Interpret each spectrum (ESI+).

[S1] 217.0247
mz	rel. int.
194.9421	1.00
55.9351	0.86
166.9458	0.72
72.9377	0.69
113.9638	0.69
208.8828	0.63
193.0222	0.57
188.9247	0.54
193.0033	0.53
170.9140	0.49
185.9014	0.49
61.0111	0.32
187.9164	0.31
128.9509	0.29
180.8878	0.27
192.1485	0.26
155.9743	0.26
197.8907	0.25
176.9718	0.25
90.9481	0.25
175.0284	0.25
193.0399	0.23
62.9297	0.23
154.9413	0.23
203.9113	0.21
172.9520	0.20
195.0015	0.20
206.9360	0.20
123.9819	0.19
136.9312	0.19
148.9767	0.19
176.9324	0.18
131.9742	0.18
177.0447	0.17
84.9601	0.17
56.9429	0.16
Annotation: Likely inorganic or metal-containing ion. It comes off at 13 s.

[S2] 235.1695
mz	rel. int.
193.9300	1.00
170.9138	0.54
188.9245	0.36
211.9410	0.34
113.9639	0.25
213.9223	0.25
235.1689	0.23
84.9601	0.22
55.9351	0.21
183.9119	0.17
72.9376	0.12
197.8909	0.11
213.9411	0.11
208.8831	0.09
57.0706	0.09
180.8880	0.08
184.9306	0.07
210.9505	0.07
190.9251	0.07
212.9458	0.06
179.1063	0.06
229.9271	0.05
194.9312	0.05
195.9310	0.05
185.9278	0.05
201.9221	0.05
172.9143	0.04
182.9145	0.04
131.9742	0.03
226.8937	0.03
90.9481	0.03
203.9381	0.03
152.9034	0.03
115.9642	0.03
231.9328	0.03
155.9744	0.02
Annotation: Best ion formula, uncertain: C15H23O2+. This scan alone may not settle the call. Much of the strong signal is not assigned to this ion. It comes off at 13 s.

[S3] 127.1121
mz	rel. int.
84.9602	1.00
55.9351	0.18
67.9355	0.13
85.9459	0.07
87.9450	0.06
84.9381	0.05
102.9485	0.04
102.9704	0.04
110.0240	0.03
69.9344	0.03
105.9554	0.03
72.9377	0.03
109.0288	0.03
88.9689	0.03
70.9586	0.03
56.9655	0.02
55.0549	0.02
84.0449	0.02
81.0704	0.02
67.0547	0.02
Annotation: Best ion formula, uncertain: C8H15O+. This scan alone may not settle the call. Much of the strong signal is not assigned to this ion. It comes off at 13 s.

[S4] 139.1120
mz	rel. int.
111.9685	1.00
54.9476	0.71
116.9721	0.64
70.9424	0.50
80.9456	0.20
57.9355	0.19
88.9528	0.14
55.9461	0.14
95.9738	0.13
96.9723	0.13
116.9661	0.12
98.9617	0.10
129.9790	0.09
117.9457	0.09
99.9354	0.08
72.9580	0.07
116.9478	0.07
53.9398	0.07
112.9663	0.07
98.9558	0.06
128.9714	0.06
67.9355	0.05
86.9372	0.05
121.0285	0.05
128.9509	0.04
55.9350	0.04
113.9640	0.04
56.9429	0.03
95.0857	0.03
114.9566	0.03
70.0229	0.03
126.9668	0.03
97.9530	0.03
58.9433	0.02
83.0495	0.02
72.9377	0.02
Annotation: Likely inorganic or metal-containing ion. It comes off at 13 s.

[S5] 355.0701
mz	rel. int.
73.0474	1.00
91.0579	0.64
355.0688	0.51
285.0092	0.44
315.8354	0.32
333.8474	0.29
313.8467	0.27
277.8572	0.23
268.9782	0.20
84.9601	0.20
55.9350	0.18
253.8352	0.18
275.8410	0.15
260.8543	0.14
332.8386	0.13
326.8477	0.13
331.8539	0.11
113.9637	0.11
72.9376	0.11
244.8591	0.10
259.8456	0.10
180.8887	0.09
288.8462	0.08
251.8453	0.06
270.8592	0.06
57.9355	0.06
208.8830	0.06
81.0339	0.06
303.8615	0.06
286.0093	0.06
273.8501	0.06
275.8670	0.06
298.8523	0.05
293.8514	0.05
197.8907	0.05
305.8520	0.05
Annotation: Likely inorganic or metal-containing ion. It comes off at 14 s.

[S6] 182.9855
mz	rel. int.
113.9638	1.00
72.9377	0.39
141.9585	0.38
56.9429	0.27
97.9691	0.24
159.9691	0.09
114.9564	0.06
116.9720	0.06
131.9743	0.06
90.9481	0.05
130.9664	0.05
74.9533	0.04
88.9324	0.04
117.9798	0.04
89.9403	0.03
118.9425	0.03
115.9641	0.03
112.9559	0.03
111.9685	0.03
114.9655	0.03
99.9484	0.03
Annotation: Likely inorganic or metal-containing ion. It comes off at 14 s.

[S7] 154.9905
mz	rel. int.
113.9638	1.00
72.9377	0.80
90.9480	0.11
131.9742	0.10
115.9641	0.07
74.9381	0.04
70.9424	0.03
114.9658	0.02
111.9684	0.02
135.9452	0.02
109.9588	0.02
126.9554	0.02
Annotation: Likely inorganic or metal-containing ion. It comes off at 14 s.

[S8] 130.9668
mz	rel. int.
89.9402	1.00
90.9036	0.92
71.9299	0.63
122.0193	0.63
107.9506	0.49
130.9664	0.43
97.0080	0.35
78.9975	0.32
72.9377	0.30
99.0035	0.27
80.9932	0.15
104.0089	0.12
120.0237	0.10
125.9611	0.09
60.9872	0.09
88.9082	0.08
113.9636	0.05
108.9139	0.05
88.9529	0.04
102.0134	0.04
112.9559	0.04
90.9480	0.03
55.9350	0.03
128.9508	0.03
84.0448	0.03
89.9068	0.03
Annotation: Likely iron adduct ion: FeC2H5NO2+. It comes off at 14 s.

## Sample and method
Acquired on: Q Exactive Plus
Preparation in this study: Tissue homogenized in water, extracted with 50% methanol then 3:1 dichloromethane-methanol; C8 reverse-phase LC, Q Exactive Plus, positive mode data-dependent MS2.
Run type: standard
Method: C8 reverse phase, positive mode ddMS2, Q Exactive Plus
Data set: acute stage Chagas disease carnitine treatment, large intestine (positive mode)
